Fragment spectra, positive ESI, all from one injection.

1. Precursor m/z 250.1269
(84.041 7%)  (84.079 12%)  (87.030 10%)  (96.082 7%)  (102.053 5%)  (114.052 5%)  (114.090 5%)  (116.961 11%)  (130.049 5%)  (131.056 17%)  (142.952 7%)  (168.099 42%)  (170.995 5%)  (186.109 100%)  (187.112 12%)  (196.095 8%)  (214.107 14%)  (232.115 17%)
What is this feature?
Best ion formula, uncertain: C10H20NO6+. This scan alone may not settle the call. Retention time: 0.4 min.

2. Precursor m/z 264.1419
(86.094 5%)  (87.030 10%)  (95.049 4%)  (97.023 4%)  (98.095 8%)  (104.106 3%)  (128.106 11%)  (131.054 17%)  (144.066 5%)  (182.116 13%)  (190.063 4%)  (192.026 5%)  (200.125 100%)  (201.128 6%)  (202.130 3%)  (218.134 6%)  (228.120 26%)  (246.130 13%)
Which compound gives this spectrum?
Neutral losses: H2O to 246.130, 2 H2O to 228.120, CH2O2 + H2O to 200.125. Ranked ion formulas (unconfirmed): C15H22NOS+ 0.49. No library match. Retention time: 0.5 min.

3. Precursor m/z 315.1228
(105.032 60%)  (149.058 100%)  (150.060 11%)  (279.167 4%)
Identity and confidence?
Best ion formula, uncertain: C18H19O5+. This scan alone may not settle the call. Much of the strong signal is not assigned to this ion. Retention time: 2.0 min.

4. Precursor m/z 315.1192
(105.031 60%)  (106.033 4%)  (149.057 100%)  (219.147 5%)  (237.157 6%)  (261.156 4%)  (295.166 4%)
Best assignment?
Best ion formula, uncertain: C18H19O5+. This scan alone may not settle the call. Much of the strong signal is not assigned to this ion. Retention time: 2.0 min.

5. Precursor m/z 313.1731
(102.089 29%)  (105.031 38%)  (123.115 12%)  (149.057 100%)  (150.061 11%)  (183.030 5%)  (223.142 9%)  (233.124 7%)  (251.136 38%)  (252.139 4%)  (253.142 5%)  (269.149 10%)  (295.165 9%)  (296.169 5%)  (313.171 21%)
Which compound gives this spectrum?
Best ion formula, uncertain: C15H25N2O5+. This scan alone may not settle the call. (p = 0.54). Retention time: 2.5 min.
Fragment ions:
- 105.031 C2H5N2O3+
- 123.115 C9H15+
- 149.057 C4H9N2O4+
- 183.030 C8H7O5+
- 269.149 C13H21N2O4+ (C2H4O lost)
- 295.165 C15H23N2O4+ (H2O lost)

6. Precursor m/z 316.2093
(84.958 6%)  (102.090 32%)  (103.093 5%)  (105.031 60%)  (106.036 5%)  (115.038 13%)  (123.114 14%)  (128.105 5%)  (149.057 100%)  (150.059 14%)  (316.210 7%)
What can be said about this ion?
Best ion formula, uncertain: C16H30NO5+. This scan alone may not settle the call. Much of the strong signal is not assigned to this ion. Retention time: 2.5 min.

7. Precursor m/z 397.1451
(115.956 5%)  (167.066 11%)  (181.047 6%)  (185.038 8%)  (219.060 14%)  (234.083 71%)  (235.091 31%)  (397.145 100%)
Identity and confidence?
Best ion formula, uncertain: C17H26NaO9+. This scan alone may not settle the call. Much of the strong signal is not assigned to this ion. Retention time: 2.6 min.

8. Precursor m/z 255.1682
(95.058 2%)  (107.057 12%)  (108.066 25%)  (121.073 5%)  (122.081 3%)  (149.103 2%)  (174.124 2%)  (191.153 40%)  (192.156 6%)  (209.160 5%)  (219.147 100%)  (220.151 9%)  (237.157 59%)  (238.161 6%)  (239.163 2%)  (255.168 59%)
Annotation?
Ion C13H23N2O3+, likely [M+H]+ of C13H22N2O3; structure open. (p = 0.70). Retention time: 2.6 min.
Chance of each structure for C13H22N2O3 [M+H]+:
- O=C(O)CCCCCCCCC(O)c1cnc[nH]1 (in silico) 11%
- not listed 89%
Fragment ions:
- 108.066 C3H10NO3+
- 191.153 C12H19N2+ (CH2O2 + H2O lost)
- 219.147 C13H19N2O+ (2 H2O lost)
- 255.168 precursor

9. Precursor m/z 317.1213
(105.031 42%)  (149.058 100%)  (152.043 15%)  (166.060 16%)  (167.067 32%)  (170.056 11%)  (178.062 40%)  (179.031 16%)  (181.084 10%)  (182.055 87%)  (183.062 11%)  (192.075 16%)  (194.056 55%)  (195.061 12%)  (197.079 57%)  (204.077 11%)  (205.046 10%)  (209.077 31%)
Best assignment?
Best ion formula, uncertain: C14H21O8+. This scan alone may not settle the call. Much of the strong signal is not assigned to this ion. Retention time: 2.6 min.

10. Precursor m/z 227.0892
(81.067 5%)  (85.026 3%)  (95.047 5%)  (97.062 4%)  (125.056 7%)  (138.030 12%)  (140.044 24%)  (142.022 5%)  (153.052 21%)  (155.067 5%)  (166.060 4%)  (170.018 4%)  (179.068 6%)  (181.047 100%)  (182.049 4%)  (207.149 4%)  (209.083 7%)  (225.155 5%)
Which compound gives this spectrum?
Best ion formula, uncertain: C11H15O5+. This scan alone may not settle the call. Much of the strong signal is not assigned to this ion. Retention time: 2.8 min.

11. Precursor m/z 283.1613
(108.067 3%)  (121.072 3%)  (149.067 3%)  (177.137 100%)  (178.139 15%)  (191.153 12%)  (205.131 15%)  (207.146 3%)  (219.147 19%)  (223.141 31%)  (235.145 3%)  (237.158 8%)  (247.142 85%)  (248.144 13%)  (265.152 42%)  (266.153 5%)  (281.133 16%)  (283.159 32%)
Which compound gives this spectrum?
Neutral losses: H2O to 265.152, 2 H2O to 247.142, C2H4O2 to 223.141, CH2O2 + H2O to 219.147. No confident formula. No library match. Retention time: 2.8 min.

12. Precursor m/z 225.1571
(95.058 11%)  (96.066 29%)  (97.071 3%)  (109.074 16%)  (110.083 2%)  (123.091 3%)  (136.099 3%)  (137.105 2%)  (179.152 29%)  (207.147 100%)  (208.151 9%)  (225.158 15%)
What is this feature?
Neutral losses: H2O to 207.147, CH2O2 to 179.152. Ranked ion formulas (unconfirmed): C10H22N2NaO2+ 0.15. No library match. Retention time: 2.9 min.

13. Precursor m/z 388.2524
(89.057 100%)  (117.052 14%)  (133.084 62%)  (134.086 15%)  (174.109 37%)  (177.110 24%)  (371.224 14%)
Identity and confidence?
The ion is C16H38NO9+. This scan alone may not settle the call. Much of the strong signal is not assigned to this ion. Retention time: 2.9 min.

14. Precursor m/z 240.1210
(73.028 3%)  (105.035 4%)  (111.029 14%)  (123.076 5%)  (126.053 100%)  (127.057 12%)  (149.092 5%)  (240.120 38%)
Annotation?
Best ion formula, uncertain: C12H18NO4+. This scan alone may not settle the call. Much of the strong signal is not assigned to this ion. Retention time: 2.9 min.

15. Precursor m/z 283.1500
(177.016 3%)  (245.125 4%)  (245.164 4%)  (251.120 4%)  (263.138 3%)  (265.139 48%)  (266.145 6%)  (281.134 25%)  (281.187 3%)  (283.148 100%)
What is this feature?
Best ion formula, uncertain: C13H24NaO5+. May be an in-source fragment. (p = 0.50). Retention time: 2.9 min.
Fragment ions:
- 265.139 C13H22NaO4+ (H2O lost)

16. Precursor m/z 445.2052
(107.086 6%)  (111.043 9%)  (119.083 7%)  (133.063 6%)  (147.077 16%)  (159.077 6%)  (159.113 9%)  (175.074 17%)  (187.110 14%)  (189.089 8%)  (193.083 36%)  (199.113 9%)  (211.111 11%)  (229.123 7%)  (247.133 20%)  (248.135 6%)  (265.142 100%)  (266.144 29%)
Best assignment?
[M+H]+ of C21H32O10; a weak lead is dihydrophaseic acid 4-O-glucoside, CC(C=CC1(O)C2(C)COC1(C)CC(OC1OC(CO)C(O)C(O)C1O)C2)=CC(=O)O or something close to it. Likely class: Prenol lipids. (p = 0.69). Retention time: 3.0 min.
Chance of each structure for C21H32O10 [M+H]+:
- dihydrophaseic acid 4-O-glucoside, CC(C=CC1(O)C2(C)COC1(C)CC(OC1OC(CO)C(O)C(O)C1O)C2)=CC(=O)O 69%
- CC1C2(OC3OC(CO)C(O)C(O)C3O)CC34CC(=O)OC3(CC(O)C4C)C1(C)CO2 9%
- not listed 22%
Fragment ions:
- 107.086 C8H11+
- 111.043 C6H7O2+
- 175.074 C11H11O2+
- 187.110 C13H15O+
- 199.113 C14H15O+
- 211.111 C15H15O+
- 229.123 C15H17O2+
- 247.133 C15H19O3+
- 265.142 C15H21O4+

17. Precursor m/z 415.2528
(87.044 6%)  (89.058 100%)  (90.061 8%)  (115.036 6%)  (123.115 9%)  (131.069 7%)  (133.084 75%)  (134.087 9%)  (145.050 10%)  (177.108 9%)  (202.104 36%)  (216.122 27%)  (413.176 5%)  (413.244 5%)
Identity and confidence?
The ion is C18H39O10+. This scan alone may not settle the call. Much of the strong signal is not assigned to this ion. Retention time: 3.0 min.

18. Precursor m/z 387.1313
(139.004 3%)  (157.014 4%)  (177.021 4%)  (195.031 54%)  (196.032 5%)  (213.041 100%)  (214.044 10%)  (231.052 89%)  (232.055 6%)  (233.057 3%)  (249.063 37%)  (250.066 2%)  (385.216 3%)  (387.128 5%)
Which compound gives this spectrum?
Ranked ion formulas (unconfirmed): C18H19N4O6+ 0.16. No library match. Retention time: 3.1 min.

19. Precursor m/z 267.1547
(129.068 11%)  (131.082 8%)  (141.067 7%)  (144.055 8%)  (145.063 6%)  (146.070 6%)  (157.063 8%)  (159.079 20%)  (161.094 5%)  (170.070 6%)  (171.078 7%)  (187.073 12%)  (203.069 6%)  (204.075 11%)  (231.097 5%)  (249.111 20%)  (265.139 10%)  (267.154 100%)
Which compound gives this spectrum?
Best ion formula, uncertain: C13H24NaO4+. This scan alone may not settle the call. Retention time: 3.2 min.

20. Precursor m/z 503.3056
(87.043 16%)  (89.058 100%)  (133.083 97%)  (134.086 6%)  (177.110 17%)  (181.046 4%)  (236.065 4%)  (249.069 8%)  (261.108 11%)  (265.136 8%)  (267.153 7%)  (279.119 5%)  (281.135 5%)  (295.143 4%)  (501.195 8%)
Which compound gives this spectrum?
Best ion formula, uncertain: C22H47O12+. This scan alone may not settle the call. Much of the strong signal is not assigned to this ion. Retention time: 3.2 min.

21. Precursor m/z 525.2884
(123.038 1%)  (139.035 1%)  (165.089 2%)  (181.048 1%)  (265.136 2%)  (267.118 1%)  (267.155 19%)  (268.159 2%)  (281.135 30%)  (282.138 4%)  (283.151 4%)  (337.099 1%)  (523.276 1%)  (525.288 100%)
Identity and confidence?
The ion is C22H46NaO12+. This ion alone may not settle the call. Retention time: 3.3 min.

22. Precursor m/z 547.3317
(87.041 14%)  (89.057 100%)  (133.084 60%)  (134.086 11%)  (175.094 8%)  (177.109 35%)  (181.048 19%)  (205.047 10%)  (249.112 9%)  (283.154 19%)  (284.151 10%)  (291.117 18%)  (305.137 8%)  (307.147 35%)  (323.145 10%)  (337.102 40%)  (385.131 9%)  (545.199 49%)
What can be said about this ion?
Best ion formula, uncertain: C24H51O13+. This scan alone may not settle the call. Much of the strong signal is not assigned to this ion. Retention time: 3.3 min.

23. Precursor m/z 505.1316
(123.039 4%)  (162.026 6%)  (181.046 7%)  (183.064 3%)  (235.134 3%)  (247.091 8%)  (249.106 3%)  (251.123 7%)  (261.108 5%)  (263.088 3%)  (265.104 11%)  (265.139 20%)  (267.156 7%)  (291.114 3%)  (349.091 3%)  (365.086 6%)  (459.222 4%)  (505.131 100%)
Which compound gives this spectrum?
Ion C22H26NaO12+, likely [M+Na]+ of C22H26O12; structure open. Retention time: 3.3 min.

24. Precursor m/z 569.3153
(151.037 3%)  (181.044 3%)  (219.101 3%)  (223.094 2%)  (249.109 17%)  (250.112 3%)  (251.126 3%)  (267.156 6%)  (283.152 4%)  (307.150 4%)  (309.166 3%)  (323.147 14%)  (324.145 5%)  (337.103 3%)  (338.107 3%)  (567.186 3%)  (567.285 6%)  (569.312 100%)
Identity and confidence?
[M+Na]+ of C24H50O13, probably dodecaethylene glycol, OCCOCCOCCOCCOCCOCCOCCOCCOCCOCCOCCOCCO. Likely class: Organooxygen compounds. This ion alone may not settle the call. (p = 0.74). Retention time: 3.4 min.

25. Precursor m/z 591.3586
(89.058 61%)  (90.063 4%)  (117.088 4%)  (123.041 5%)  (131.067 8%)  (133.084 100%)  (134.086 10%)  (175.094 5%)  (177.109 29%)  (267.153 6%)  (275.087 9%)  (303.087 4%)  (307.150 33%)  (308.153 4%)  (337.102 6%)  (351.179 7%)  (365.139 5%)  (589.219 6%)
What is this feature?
Best ion formula, uncertain: C26H55O14+. This ion alone may not settle the call. Much of the strong signal is not assigned to this ion. Retention time: 3.4 min.

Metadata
Source: Homo sapiens
MS platform: maXis
Run details: method: C18 RP-UHPLC, positive, Bruker maXis Impact; treatment: before probiotic supplement; material: rectal swab; clinical group: pregnant
Data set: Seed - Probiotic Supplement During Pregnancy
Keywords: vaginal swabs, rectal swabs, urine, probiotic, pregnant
